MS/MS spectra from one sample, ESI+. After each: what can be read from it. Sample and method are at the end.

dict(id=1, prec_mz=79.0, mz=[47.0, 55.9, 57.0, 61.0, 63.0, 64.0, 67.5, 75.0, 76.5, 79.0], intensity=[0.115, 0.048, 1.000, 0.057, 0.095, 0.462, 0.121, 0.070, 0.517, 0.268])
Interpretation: Ion formula probably C2H7OS+. This scan alone may not settle the call. RT 324 s.

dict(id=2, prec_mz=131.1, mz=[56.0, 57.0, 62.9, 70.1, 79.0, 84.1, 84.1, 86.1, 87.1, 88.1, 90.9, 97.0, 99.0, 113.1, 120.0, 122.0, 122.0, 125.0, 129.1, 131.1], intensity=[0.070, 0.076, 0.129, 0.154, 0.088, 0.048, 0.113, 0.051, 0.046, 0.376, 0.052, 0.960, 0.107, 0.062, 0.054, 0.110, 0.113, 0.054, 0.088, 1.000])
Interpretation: Ion formula probably C6H15N2O+. RT 327 s.

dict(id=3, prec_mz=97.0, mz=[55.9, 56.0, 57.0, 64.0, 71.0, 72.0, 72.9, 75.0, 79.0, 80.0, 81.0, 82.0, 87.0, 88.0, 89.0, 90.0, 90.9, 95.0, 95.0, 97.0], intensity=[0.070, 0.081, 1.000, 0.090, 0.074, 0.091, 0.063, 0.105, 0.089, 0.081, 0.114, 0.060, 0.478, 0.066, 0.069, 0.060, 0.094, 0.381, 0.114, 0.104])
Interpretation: Likely calcium adduct ion: CaC4H9+. Confidence 0.64. RT 330 s.

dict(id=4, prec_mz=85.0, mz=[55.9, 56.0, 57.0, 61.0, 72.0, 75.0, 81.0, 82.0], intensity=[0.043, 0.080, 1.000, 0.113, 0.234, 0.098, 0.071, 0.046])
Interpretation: Reads as inorganic or metal-containing ion. Confidence 0.80. RT 343 s.

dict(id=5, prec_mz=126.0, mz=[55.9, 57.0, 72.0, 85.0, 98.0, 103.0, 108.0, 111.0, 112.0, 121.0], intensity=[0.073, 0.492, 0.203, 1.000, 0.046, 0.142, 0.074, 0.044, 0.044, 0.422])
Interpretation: Reads as inorganic or metal-containing ion. Confidence 0.80. RT 344 s.

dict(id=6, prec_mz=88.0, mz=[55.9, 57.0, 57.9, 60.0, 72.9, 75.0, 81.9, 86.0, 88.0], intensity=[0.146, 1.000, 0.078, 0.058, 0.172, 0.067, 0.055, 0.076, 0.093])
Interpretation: Reads as inorganic or metal-containing ion. Confidence 0.80. RT 353 s.

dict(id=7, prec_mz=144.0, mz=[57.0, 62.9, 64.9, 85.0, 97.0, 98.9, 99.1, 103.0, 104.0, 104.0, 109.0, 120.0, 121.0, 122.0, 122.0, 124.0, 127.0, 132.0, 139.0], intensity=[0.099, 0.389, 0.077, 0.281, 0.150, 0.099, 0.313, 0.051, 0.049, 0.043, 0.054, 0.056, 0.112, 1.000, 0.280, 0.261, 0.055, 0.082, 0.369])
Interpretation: Reads as inorganic or metal-containing ion. This scan alone may not settle the call. Confidence 0.76. RT 357 s.

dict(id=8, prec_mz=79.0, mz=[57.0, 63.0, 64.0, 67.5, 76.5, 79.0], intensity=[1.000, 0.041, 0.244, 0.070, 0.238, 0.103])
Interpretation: Ion C2H7OS+, likely [M+H]+ of C2H6OS; structure open. RT 369 s.

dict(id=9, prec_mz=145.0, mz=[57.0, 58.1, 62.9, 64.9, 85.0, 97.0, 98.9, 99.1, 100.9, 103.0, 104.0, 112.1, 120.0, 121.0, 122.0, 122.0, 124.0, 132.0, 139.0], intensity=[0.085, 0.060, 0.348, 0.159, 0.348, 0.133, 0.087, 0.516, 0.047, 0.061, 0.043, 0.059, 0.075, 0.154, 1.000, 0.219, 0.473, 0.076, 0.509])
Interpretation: Ion formula probably C5H2N2NaS+. The call may need more than this one scan. RT 375 s.

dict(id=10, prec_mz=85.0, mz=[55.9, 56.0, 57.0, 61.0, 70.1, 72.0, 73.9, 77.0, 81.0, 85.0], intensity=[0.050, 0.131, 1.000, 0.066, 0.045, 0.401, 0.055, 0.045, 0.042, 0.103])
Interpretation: Reads as inorganic or metal-containing ion. Confidence 0.80. RT 387 s.

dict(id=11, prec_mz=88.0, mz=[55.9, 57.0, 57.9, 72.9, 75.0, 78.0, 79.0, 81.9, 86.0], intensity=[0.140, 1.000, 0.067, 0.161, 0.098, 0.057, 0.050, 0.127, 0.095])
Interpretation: Reads as inorganic or metal-containing ion. This scan alone may not settle the call. Confidence 0.67. RT 391 s.

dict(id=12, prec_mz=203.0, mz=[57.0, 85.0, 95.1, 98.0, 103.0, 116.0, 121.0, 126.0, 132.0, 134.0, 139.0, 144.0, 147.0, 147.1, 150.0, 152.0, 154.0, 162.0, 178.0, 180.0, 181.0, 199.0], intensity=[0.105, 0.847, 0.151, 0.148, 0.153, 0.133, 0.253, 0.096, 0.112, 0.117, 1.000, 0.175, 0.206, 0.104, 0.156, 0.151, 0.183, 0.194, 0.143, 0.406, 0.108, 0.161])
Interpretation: Likely calcium adduct ion: CaC8H12O2Na+. Confidence 0.76. RT 395 s.

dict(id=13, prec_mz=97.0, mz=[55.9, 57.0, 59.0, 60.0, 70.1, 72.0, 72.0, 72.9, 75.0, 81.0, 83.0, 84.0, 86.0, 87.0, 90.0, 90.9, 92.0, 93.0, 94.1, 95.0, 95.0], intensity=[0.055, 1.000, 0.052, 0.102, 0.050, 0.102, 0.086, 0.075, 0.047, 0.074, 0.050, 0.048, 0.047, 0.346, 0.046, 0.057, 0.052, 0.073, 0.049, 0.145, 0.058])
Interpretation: Likely calcium adduct ion: CaC4H9+. Confidence 0.64. RT 401 s.

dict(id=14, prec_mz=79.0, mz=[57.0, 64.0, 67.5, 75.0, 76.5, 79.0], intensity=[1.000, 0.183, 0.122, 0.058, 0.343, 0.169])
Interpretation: The ion is C2H7OS+. RT 407 s.

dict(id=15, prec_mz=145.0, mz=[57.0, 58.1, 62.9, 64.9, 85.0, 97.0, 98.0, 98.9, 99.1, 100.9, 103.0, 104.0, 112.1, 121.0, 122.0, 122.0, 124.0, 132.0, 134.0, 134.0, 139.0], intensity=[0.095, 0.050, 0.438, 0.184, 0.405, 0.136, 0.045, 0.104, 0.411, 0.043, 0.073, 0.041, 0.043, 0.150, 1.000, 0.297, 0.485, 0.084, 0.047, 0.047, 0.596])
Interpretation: Ion formula probably C5H2N2NaS+. The call may need more than this one scan. RT 410 s.

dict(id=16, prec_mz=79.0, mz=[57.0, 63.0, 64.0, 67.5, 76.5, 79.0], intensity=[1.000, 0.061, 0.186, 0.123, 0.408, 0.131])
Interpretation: The ion is C2H7OS+. RT 411 s.

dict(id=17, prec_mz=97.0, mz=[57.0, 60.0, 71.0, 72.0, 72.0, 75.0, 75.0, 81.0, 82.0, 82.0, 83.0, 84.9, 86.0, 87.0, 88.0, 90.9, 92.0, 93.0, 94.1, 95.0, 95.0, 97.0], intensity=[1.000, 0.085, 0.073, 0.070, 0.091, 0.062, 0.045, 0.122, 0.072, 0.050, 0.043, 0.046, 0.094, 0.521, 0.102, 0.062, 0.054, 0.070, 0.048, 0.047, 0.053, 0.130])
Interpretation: Likely calcium adduct ion: CaC4H9+. Confidence 0.64. RT 421 s.

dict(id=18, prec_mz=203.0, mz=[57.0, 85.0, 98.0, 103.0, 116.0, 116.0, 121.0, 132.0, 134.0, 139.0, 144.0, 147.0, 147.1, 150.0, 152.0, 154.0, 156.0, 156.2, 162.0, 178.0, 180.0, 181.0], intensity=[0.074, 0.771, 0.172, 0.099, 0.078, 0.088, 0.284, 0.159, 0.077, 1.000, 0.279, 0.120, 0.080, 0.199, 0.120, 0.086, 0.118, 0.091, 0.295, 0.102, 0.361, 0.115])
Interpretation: Likely calcium adduct ion: CaC8H12O2Na+. Confidence 0.76. RT 424 s.

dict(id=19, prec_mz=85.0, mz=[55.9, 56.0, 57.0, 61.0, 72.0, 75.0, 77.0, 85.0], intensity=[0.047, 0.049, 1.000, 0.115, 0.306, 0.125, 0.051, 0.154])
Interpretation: Reads as inorganic or metal-containing ion. Confidence 0.80. RT 434 s.

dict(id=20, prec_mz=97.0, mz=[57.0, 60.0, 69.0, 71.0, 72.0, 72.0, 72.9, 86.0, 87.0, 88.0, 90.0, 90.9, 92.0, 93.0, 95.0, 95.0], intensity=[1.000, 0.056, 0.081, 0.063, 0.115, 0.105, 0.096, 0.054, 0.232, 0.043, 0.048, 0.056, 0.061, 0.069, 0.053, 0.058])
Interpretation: Likely calcium adduct ion: CaC4H9+. Confidence 0.64. RT 436 s.

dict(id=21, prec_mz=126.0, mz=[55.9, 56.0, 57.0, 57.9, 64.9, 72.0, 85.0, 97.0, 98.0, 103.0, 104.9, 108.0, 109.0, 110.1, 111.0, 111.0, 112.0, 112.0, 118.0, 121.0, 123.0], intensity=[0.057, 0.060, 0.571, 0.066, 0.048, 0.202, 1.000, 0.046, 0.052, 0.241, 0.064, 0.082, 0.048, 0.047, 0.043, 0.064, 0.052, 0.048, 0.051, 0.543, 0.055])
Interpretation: Reads as inorganic or metal-containing ion. Confidence 0.80. RT 441 s.

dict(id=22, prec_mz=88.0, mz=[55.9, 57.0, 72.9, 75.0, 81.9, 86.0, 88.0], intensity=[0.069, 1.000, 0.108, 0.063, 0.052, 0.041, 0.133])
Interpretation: Reads as inorganic or metal-containing ion. This scan alone may not settle the call. Confidence 0.56. RT 442 s.

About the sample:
Sample origin: Psiadia lucida
Preparation in this study: Plant extracts in hexane or methanol; LC-MS/MS with collision energies of 20 and 40 eV; different injection volumes.
Extract: hexane extract
Study: LC-MS/MS analysis of Psiadia lucida from Madagascar
